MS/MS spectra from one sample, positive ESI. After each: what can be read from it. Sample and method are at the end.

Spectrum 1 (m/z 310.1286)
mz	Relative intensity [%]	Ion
310.1282	58.54	precursor
292.1176	33.40	C15H18NO5+
264.1231	18.99	C14H18NO4+
214.1270	10.01
213.1237	79.30
195.1134	15.56
182.0815	47.14	C9H12NO3+
180.1021	19.95	C10H14NO2+
166.0865	9.58	C9H12NO2+
165.0550	59.57	C9H9O3+
147.0445	10.96	C9H7O2+
136.0761	49.46	C8H10NO+
132.0812	10.46	C9H10N+
131.0706	13.42	C6H11O3+
130.0866	28.88	C6H12NO2+
130.0502	9.53	C5H8NO3+
127.0393	9.36	C6H7O3+
126.0555	13.57	C6H8NO2+
123.0443	9.04	C7H7O2+
120.0810	15.00	C8H10N+
116.0708	37.38	C5H10NO2+
99.0442	9.95	C5H7O2+
98.0602	17.53	C5H8NO+
97.0285	13.17	C5H5O2+
84.0810	59.18	C5H10N+
84.0445	23.65	C4H6NO+
81.0337	16.91	C5H5O+
70.0655	100.00	C4H8N+
Best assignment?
Tentative composition C15H20NO6+. Confidence 0.80. Retention 0.6 min.

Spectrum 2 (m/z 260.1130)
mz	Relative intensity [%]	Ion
244.0970	30.54
243.1341	62.28
242.1498	25.49
232.0971	26.66
215.1107	7.94
214.1077	58.04	C10H16NO4+
197.1289	100.00
186.0919	11.02
171.1129	8.81
168.1019	6.88	C9H14NO2+
165.0549	7.96	C9H9O3+
147.0441	7.48	C9H7O2+
145.1337	7.56
143.1182	35.03
132.1022	56.44	C6H14NO2+
130.0502	31.83	C5H8NO3+
129.0661	26.37
102.0550	9.70	C4H8NO2+
99.0440	6.44	C5H7O2+
97.0285	7.27	C5H5O2+
96.0444	22.22	C5H6NO+
86.0966	70.41	C5H12N+
85.0649	22.61	C5H9O+
84.0809	13.87	C5H10N+
84.0445	43.59	C4H6NO+
83.0605	8.97
81.0336	8.66	C5H5O+
69.0702	7.41	C5H9+
Which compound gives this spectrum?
Ion C11H18NO6+, likely [M+H]+ of C11H17NO6; structure open. Class: Carboxylic acids and derivatives. Confidence 0.92. Retention 0.7 min.

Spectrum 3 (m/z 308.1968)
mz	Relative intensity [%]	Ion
308.1972	100.00	precursor
292.1174	6.23
291.1338	5.04
290.1512	5.04
290.1375	4.58
273.0969	4.49
211.1057	6.35
200.1288	9.34	C10H18NO3+
200.0713	4.07
166.0863	5.87	C9H12NO2+
154.1228	3.91	C9H16NO+
152.0707	4.03	C8H10NO2+
131.0899	6.68
130.0866	81.88	C6H12NO2+
120.0810	6.12	C8H10N+
116.0709	4.40	C5H10NO2+
111.0442	5.19	C6H7O2+
109.0762	17.94	C6H9N2+
102.0915	7.52	C5H12NO+
99.0442	4.93	C5H7O2+
88.0758	6.89	C4H10NO+
87.0440	5.34	C4H7O2+
86.0965	5.29	C5H12N+
85.0649	5.68	C5H9O+
84.0809	70.46	C5H10N+
81.0337	17.05	C5H5O+
71.0495	7.75	C4H7O+
70.0654	10.79	C4H8N+
What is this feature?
Tentative composition C16H26N3O3+. Class: Carboxylic acids and derivatives. Confidence 0.82. Retention 0.7 min.

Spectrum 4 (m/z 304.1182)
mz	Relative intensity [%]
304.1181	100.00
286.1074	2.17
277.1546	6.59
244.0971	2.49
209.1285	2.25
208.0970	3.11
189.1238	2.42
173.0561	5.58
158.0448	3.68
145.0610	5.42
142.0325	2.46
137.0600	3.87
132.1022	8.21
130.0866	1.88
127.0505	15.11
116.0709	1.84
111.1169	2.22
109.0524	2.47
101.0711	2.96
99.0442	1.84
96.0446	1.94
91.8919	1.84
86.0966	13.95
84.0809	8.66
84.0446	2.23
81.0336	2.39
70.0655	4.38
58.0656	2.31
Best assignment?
Precursor loses H2O to 286.1074, C2H4O2 to 244.0971. Fragments with one fitting formula: 145.0610 C5H9N2O3+, 132.1022 C6H14NO2+, 130.0866 C6H12NO2+, 127.0505 C5H7N2O2+, 116.0709 C5H10NO2+, 101.0711 C4H9N2O+, 99.0442 C5H7O2+, 96.0446 C5H6NO+, 86.0966 C5H12N+, 84.0809 C5H10N+, 84.0446 C4H6NO+, 81.0336 C5H5O+, 70.0655 C4H8N+, 58.0656 C3H8N+. Possible markers: 86.0966 (leucine or isoleucine immonium), 84.0809 (lysine or pipecolate immonium), 70.0655 (proline immonium). Retention 0.8 min.

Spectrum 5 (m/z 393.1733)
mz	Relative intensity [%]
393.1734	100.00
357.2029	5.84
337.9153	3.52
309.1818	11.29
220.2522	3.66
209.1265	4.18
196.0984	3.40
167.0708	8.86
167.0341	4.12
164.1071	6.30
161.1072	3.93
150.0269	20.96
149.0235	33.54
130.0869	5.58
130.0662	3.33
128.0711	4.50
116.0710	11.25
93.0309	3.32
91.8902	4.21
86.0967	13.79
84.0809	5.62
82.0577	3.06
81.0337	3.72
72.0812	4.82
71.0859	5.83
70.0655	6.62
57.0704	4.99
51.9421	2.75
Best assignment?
Fragments with one fitting formula: 161.1072 C10H13N2+, 130.0869 C6H12NO2+, 130.0662 C9H8N+, 128.0711 C6H10NO2+, 116.0710 C5H10NO2+, 86.0967 C5H12N+, 84.0809 C5H10N+, 81.0337 C5H5O+, 72.0812 C4H10N+, 71.0859 C5H11+, 70.0655 C4H8N+, 57.0704 C4H9+. Possible markers: 86.0967 (leucine or isoleucine immonium), 84.0809 (lysine or pipecolate immonium), 70.0655 (proline immonium). Retention 0.8 min.

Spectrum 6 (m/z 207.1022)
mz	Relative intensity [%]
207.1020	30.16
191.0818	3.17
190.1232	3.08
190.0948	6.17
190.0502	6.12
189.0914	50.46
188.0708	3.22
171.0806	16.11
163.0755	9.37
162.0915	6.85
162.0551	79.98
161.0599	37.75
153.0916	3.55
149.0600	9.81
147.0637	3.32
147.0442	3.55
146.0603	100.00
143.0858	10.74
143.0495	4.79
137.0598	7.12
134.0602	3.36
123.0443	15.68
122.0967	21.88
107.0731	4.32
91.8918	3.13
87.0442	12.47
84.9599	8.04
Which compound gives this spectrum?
Tentative composition C12H15O3+. Retention 0.9 min.

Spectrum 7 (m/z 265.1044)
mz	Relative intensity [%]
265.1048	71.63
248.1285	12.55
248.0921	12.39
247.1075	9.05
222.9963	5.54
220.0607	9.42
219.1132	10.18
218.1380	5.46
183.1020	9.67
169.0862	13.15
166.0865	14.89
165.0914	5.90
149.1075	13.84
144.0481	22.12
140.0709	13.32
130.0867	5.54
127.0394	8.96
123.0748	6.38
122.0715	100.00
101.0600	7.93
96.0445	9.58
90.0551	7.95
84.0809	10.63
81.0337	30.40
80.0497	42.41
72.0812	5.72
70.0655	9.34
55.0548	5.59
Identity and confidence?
Candidate ion formulas, none certain: C10H13N6O3+ (69% of fragment height). Fragments with one fitting formula: 149.1075 C9H13N2+, 140.0709 C7H10NO2+, 130.0867 C6H12NO2+, 127.0394 C6H7O3+, 122.0715 C6H8N3+, 101.0600 C5H9O2+, 96.0445 C5H6NO+, 90.0551 C3H8NO2+, 84.0809 C5H10N+, 81.0337 C5H5O+, 80.0497 C5H6N+, 72.0812 C4H10N+, 70.0655 C4H8N+, 55.0548 C4H7+. Retention 0.9 min.

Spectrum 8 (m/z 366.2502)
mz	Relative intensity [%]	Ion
366.2502	100.00	precursor
350.2271	1.42
349.2238	2.92	C18H29N4O3+
349.1394	3.24
332.1125	2.30
325.2312	3.93
324.2285	20.50	C17H30N3O3+
307.2018	14.78	C17H27N2O3+
281.1859	6.53	C15H25N2O3+
276.1233	1.72
258.1125	1.95
238.1440	5.03	C13H20NO3+
229.0976	4.89
221.1279	1.59	C12H17N2O2+
191.1184	1.77	C11H15N2O+
188.0709	5.48	C11H10NO2+
168.0807	1.45	C12H10N+
156.0809	1.62	C11H10N+
146.0602	3.28	C9H8NO+
144.0810	2.22	C10H10N+
139.0757	3.67	C8H11O2+
120.0809	3.40	C8H10N+
116.0708	2.62	C5H10NO2+
112.0871	10.11	C5H10N3+
86.0714	12.61	C3H8N3+
84.0809	1.69	C5H10N+
72.0810	1.93	C4H10N+
70.0655	2.87	C4H8N+
Annotation?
Ion C18H32N5O3+, likely [M+H]+ of C18H31N5O3; structure open. Confidence 0.83. Retention 1.0 min.
Structure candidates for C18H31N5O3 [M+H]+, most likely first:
N=C(N)N1CCN(CCCCN2C(=O)CC3(CCCC3)C(O)C2=O)CC1 (in silico): 0.19
none of these: 0.81

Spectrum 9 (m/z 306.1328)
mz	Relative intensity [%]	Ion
306.1333	100.00	precursor
289.1563	2.86
288.1223	6.41	C16H18NO4+
260.1275	3.42	C15H18NO3+
245.2967	3.41
192.1019	6.71	C11H14NO2+
180.1023	5.30	C10H14NO2+
177.1283	2.68	C12H17O+
175.0993	13.16	C11H13NO+•
157.0495	3.93	C7H9O4+
150.0588	5.68
137.0602	15.27	C8H9O2+
129.1025	11.77
129.0550	4.74	C6H9O3+
125.0598	2.88	C7H9O2+
123.0441	2.71	C7H7O2+
118.0864	6.15	C5H12NO2+
115.0392	3.79	C5H7O3+
111.0439	7.38	C6H7O2+
99.0441	3.99	C5H7O2+
95.0853	2.98	C7H11+
84.0808	7.48	C5H10N+
82.0654	2.67	C5H8N+
81.0336	6.95	C5H5O+
72.0810	10.03	C4H10N+
70.0654	4.36	C4H8N+
67.0546	3.58	C5H7+
58.0656	5.31	C3H8N+
What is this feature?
Tentative composition C16H20NO5+. A better scan would help confirm this. Confidence 0.68. Retention 1.1 min.

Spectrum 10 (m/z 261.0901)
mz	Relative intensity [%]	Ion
242.1388	5.75
227.0918	7.78
224.0919	10.70
216.0328	100.00	C8H10NO4S+
215.0849	8.78	C9H15N2O2S+
213.0874	44.29	C9H13N2O4+
181.0862	10.96	C10H13O3+
170.0272	7.91	C7H8NO2S+
167.1065	6.15	C10H15O2+
167.0818	67.82	C8H11N2O2+
158.0450	29.20	C6H8NO4+
150.0585	47.73	C5H12NO2S+
133.0322	17.13	C5H9O2S+
132.1023	12.62	C6H14NO2+
130.0502	17.10	C5H8NO3+
127.0760	5.96	C7H11O2+
122.0967	7.40	C8H12N+
116.0709	9.50	C5H10NO2+
112.0393	6.40	C5H6NO2+
109.0286	7.33	C6H5O2+
104.0529	23.93	C4H10NS+
99.0441	7.43	C5H7O2+
95.0857	6.32	C7H11+
86.0965	28.37	C5H12N+
84.0809	5.64	C5H10N+
84.0446	54.30	C4H6NO+
81.0337	6.87	C5H5O+
56.0500	19.06	C3H6N+
Which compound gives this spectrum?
Ion C10H17N2O4S+, likely [M+H]+ of C10H16N2O4S; structure open. Class: Carboxylic acids and derivatives. Confidence 0.76. Retention 1.2 min.
Structure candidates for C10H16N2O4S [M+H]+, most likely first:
PyroGlu-Met, CSCCC(NC(=O)C1CCC(=O)N1)C(=O)O: 0.30
none of these: 0.70

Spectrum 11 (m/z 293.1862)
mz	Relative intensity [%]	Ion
293.1859	100.00	precursor
277.1185	6.74
250.1913	3.81
214.1444	4.13	C11H20NO3+
211.1335	2.85	C12H19O3+
209.1282	5.69	C11H17N2O2+
181.0498	3.29
166.0864	5.38	C9H12NO2+
148.1123	4.24	C10H14N+
139.0392	3.81	C7H7O3+
130.0866	37.67	C6H12NO2+
128.0709	9.47	C6H10NO2+
120.0810	14.75	C8H10N+
119.1166	2.75
116.0707	7.00	C5H10NO2+
114.0552	18.71	C5H8NO2+
102.0914	7.50	C5H12NO+
96.0445	14.97	C5H6NO+
86.0966	15.15	C5H12N+
85.0649	6.43	C5H9O+
84.9190	3.02
84.0810	34.81	C5H10N+
84.0444	5.42	C4H6NO+
83.0492	3.92	C5H7O+
81.0337	14.62	C5H5O+
80.0496	8.50	C5H6N+
70.0655	15.26	C4H8N+
57.0703	6.23	C4H9+
Annotation?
Tentative composition C16H25N2O3+. Confidence 0.81. Retention 1.2 min.

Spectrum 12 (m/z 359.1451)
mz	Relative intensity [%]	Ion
341.1339	8.45	C15H21N2O7+
267.0977	17.64	C12H15N2O5+
252.1241	3.32
250.0907	12.84
249.0871	100.00	C12H13N2O4+
242.1219	6.03
241.1185	38.13	C11H17N2O4+
231.0760	6.67	C12H11N2O3+
223.1077	6.09	C11H15N2O3+
204.0856	4.46
203.0820	37.52
195.1134	9.55	C10H15N2O2+
178.0870	4.32	C10H12NO2+
163.0752	8.25	C10H11O2+
160.0762	3.84
135.1003	3.75
134.0967	27.61	C9H12N+
130.0864	6.32	C6H12NO2+
105.0340	4.68	C7H5O+
94.0288	6.62	C5H4NO+
84.0809	9.91	C5H10N+
Which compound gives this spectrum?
Ion C15H23N2O8+, likely [M+H]+ of C15H22N2O8; structure open. Confidence 0.83. Retention 1.3 min.

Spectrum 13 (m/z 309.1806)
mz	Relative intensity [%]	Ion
309.1810	100.00	precursor
292.1540	3.84	C16H22NO4+
275.0915	13.77
231.0653	5.26
203.0532	9.18
200.1290	4.14	C10H18NO3+
187.0756	5.22
178.9460	3.14
175.0347	13.04
170.0265	2.44
163.1230	6.74	C10H15N2+
161.0181	2.79
154.8181	2.92
135.9118	2.54
131.0901	2.54
130.0867	31.91	C6H12NO2+
128.8845	2.51
123.0802	3.28	C8H11O+
122.0181	2.69
122.0131	2.46
114.1118	2.91
111.0443	4.04	C6H7O2+
110.9383	2.47
110.0602	11.68	C6H8NO+
86.0966	7.43	C5H12N+
84.0810	25.15	C5H10N+
81.0338	2.79	C5H5O+
54.0024	2.32
Annotation?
Ion C16H25N2O4+, likely [M+H]+ of C16H24N2O4; structure open. Confidence 0.78. Retention 1.5 min.

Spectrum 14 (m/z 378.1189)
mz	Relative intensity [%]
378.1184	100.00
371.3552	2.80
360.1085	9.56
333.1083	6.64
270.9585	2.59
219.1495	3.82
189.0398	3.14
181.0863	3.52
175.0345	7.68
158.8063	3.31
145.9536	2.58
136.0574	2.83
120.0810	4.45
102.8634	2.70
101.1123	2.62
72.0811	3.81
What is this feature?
Tentative composition C18H20NO8+. Another ion of the same compound would help confirm this. Retention 1.5 min.

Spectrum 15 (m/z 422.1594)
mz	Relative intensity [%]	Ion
422.1592	58.74	precursor
211.0913	7.16
210.0877	100.00	C9H12N3O3+
192.0770	4.18	C9H10N3O2+
182.0565	33.47	C7H8N3O3+
Annotation?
[M+H]+ of C19H24ClN5O4; best candidate, uncertain: O=c1n(CCCN2CCN(c3ccc(O)c(Cl)c3)CC2)nc2n1C=CC(O)C2O. Class: Diazinanes. Confidence 0.50. Retention 1.6 min.
Structure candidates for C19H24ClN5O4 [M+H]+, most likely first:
O=c1n(CCCN2CCN(c3ccc(O)c(Cl)c3)CC2)nc2n1C=CC(O)C2O: 0.50
none of these: 0.50

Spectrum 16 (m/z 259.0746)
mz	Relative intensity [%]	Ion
259.0752	8.92	precursor
243.1229	4.03
242.0673	4.97
241.1548	19.64
241.0644	29.00	C10H13N2O3S+
232.0724	9.34
225.1494	4.53
214.1441	3.96
214.0538	15.21	C9H12NO3S+
213.0763	7.81
207.1019	8.08
199.1447	4.98
196.0975	4.03	C10H14NO3+
174.0768	4.95	C7H12NO4+
170.0274	13.50	C7H8NO2S+
161.0962	5.42
159.1495	4.12
144.0281	4.47
143.0356	5.90
142.0325	100.00	C6H8NOS+
128.1072	16.42	C7H14NO+
128.0708	4.69	C6H10NO2+
114.0375	7.67	C5H8NS+
99.0442	6.73	C5H7O2+
95.0493	7.47	C6H7O+
88.0759	8.95	C4H10NO+
86.0966	10.67	C5H12N+
80.0497	4.16	C5H6N+
What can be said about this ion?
Ion C10H15N2O4S+, likely [M+H]+ of C10H14N2O4S; structure open. Confidence 0.77. Retention 1.6 min.

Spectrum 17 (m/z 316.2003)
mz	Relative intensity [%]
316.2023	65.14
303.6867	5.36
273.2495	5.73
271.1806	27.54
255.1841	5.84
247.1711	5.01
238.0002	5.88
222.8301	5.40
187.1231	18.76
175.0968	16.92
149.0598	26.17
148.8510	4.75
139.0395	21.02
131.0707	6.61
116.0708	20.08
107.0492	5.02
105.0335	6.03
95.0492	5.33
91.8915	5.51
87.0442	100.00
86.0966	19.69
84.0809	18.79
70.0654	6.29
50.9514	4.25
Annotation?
Fragments with one fitting formula: 116.0708 C5H10NO2+, 107.0492 C7H7O+, 95.0492 C6H7O+, 87.0442 C4H7O2+, 86.0966 C5H12N+, 84.0809 C5H10N+, 70.0654 C4H8N+. Possible markers: 86.0966 (leucine or isoleucine immonium), 84.0809 (lysine or pipecolate immonium). Retention 1.6 min.

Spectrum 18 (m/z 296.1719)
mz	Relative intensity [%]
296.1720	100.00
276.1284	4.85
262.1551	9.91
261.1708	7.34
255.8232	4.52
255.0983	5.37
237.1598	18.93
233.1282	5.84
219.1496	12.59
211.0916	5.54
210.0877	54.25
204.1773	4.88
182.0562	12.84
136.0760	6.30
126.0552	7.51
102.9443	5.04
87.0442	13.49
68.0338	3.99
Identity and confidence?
Fragments with one fitting formula: 136.0760 C8H10NO+, 87.0442 C4H7O2+. Retention 1.6 min.

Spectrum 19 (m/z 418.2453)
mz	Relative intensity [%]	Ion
418.2451	100.00	precursor
342.0467	3.81
254.1385	15.04	C13H20NO4+
240.9922	4.24
236.1282	4.64	C13H18NO3+
231.7855	3.87
229.9211	3.36
219.1604	18.51
218.1177	6.41	C13H16NO2+
190.1228	6.45	C12H16NO+
184.0504	3.79	C10H6N3O+
170.9435	4.05
150.1027	20.53	C8H12N3+
122.0715	30.57	C6H8N3+
114.8875	2.98
98.0965	9.10	C6H12N+
85.1014	3.46	C6H13+
85.0498	3.24
77.0953	3.38
71.0858	4.02	C5H11+
70.0656	3.35	C4H8N+
65.0022	2.89	C4HO+
Best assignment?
Tentatively O=C1C(O)C2(CCCC2)C(O)C(=O)N1CCCCN1CCN(c2ncccn2)CC1 or a related isomer (C21H31N5O4, [M+H]+). Class: Diazinanes. Confidence 0.51. Retention 1.6 min.
Structure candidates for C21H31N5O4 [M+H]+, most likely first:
O=C1C(O)C2(CCCC2)C(O)C(=O)N1CCCCN1CCN(c2ncccn2)CC1: 0.35
O=C1CC2(CCCC2O)C(O)C(=O)N1CCCCN1CCN(c2ncccn2)CC1 (in silico): 0.05
O=C1CC2(CCCC2(O)O)CC(=O)N1CCCCN1CCN(c2ncccn2)CC1: 0.04
none of these: 0.56

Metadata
Organism or sample type: Homo sapiens
MS platform: Q Exactive
Study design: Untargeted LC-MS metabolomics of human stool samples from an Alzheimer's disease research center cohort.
Material: stool
Title: U19 Stanford ADRC Samples
